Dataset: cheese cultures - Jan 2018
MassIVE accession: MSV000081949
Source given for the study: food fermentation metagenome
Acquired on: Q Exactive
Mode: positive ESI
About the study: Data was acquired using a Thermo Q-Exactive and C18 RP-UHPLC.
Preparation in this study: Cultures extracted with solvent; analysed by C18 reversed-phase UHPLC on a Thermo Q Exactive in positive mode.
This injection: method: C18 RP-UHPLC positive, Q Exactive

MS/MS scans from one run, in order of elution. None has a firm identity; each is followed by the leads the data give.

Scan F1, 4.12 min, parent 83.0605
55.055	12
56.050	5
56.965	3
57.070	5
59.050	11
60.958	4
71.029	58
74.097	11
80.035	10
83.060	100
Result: Composition C4H7N2+; not identified further. This scan alone may not settle the call.

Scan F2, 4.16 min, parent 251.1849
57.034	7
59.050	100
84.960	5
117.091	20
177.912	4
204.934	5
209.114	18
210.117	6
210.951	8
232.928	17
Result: [M+H]+ of C12H26O5; best candidate, uncertain: Tetrapropylene glycol, CC(O)COC(C)COC(C)COC(C)CO. Likely class: Organooxygen compounds.
Annotated peaks: 57.034 C3H5O+; 59.050 C3H7O+; 117.091 C6H13O2+
Candidates for C12H26O5 [M+H]+, with the chance of each: Tetrapropylene glycol, CC(O)COC(C)COC(C)COC(C)CO 0.61; CC(O)COC(C)COCC(C)OCC(C)O 0.05; not listed 0.34

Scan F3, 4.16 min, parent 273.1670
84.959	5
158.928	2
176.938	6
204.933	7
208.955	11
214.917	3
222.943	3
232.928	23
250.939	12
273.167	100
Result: Composition C12H26NaO5+; not identified further. This ion alone may not settle the call.

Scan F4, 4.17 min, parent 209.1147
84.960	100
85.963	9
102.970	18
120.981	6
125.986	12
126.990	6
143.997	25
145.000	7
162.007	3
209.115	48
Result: Ion formula probably C10H18NaO3+. This spectrum alone may not be enough to confirm it. Some main peaks are unassigned, so the spectrum may be mixed.

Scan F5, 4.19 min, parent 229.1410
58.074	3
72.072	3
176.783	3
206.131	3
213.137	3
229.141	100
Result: Ion formula probably C10H22NaO4+.

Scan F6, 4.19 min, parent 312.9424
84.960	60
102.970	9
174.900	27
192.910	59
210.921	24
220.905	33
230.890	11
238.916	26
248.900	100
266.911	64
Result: Reads as inorganic or metal-containing ion.

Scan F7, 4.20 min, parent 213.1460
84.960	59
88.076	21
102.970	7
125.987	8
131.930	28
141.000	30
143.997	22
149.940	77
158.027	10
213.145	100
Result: No confident match or formula.

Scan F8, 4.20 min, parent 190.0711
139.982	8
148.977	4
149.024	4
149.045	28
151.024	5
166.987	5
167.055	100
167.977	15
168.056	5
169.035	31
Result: Reads as siloxane background ion.

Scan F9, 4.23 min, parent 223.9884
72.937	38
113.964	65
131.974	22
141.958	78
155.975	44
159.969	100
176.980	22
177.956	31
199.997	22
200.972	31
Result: Reads as inorganic or metal-containing ion.

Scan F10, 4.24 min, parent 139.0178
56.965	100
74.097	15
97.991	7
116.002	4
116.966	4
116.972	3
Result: Reads as inorganic or metal-containing ion.

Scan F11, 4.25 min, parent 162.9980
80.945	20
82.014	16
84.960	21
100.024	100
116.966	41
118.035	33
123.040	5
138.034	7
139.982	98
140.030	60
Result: Reads as inorganic or metal-containing ion.

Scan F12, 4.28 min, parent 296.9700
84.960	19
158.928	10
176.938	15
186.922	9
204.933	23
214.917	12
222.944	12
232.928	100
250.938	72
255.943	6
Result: Reads as inorganic or metal-containing ion.

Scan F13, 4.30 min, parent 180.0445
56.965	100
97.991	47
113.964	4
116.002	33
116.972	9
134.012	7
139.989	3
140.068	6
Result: Reads as calcium adduct ion (CaC6H10N3O+).

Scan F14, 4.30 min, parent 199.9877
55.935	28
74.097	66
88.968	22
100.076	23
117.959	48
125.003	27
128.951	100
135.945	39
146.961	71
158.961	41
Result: Reads as inorganic or metal-containing ion.

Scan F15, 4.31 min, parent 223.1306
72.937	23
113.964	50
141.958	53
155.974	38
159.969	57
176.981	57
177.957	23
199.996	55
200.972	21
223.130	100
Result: Reads as inorganic or metal-containing ion.

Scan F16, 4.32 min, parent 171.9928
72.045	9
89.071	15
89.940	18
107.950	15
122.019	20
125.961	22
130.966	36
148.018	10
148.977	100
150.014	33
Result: Reads as inorganic or metal-containing ion.

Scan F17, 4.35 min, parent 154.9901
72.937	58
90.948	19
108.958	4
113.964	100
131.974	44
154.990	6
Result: Reads as inorganic or metal-containing ion.

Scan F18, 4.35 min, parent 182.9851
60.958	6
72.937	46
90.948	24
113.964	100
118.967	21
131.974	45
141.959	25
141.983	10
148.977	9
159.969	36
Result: Reads as inorganic or metal-containing ion.

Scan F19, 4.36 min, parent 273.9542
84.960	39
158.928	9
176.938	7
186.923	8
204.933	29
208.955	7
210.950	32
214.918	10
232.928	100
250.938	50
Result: Reads as inorganic or metal-containing ion.

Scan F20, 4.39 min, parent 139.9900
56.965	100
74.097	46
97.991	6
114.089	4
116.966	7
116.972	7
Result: Reads as inorganic or metal-containing ion.

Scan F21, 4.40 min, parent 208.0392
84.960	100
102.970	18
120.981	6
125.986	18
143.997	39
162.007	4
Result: Reads as calcium adduct ion (CaC7H10N3O2+).

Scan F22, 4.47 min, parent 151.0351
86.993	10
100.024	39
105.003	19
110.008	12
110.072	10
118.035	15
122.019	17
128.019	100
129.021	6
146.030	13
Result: Reads as magnesium adduct ion (MgC5H7N2O2+).

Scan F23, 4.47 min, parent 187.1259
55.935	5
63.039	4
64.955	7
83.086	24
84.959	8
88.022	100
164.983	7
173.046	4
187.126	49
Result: [M+H]+ of C9H18N2S; best candidate, uncertain: 3-cyclohexyl-1,1-dimethylthiourea, CN(C)C(=S)NC1CCCCC1.
Annotated peaks: 83.086 C6H11+; 88.022 C3H6NS+ loss of C6H13N; 187.126 C9H19N2S+ (precursor)
Candidates for C9H18N2S [M+H]+, with the chance of each: 3-cyclohexyl-1,1-dimethylthiourea, CN(C)C(=S)NC1CCCCC1 0.63; not listed 0.37

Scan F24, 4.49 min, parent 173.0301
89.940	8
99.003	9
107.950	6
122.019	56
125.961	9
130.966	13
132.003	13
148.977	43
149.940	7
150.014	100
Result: Reads as inorganic or metal-containing ion. This scan alone may not settle the call.

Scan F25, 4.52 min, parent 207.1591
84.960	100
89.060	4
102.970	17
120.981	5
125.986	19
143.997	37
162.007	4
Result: Ion formula probably C10H23O4+. This spectrum alone may not be enough to confirm it. Some main peaks are unassigned, so the spectrum may be mixed.

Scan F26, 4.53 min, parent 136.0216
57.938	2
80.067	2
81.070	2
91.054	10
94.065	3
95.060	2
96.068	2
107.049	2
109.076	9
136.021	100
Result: No annotation.

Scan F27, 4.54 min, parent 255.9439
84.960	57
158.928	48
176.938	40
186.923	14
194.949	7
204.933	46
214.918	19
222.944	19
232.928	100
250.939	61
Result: Reads as inorganic or metal-containing ion.

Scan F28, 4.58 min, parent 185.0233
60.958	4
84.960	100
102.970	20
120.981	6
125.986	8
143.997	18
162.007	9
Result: Reads as calcium adduct ion (CaC5H9N2O3+).

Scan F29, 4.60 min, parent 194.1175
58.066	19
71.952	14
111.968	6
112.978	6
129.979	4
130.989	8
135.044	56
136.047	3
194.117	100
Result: Likely formula C11H16NO2 ([M]+, ion C11H16NO2+).
Annotated peaks: 58.066 C3H8N+; 135.044 C8H7O2+ loss of C3H9N; 194.117 C11H16NO2+ (precursor)
Candidates for C11H16NO2 [M]+, with the chance of each: (4-carboxyphenyl)methyl-trimethylazanium, C[N+](C)(C)Cc1ccc(C(=O)O)cc1 0.48; (3-carboxyphenyl)methyl-trimethylazanium, C[N+](C)(C)Cc1cccc(C(=O)O)c1 0.03; not listed 0.49

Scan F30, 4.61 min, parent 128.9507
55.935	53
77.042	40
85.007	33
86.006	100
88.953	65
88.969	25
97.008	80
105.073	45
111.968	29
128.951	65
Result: Reads as inorganic or metal-containing ion. This scan alone may not settle the call.

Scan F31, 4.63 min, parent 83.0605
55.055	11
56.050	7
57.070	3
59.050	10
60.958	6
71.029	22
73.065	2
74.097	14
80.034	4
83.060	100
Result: Ion formula probably C4H7N2+.

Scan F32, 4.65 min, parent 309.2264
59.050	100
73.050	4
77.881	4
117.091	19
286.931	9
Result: Likely formula C15H32O6 ([M+H]+, ion C15H33O6+). Likely class: Organooxygen compounds.
Annotated peaks: 59.050 C3H7O+; 117.091 C6H13O2+
Candidates for C15H32O6 [M+H]+, with the chance of each: PPG (5), CC(O)COC(C)COC(C)COC(C)COC(C)CO 0.26; not listed 0.74

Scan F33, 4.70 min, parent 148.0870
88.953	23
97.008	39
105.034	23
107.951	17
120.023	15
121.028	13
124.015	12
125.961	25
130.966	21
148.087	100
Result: Ion formula probably C8H10N3+. This ion alone may not settle the call. Some main peaks are unassigned, so the spectrum may be mixed.

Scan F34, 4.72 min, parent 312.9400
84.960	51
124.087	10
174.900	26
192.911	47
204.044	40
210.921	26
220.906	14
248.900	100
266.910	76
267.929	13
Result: Reads as inorganic or metal-containing ion.
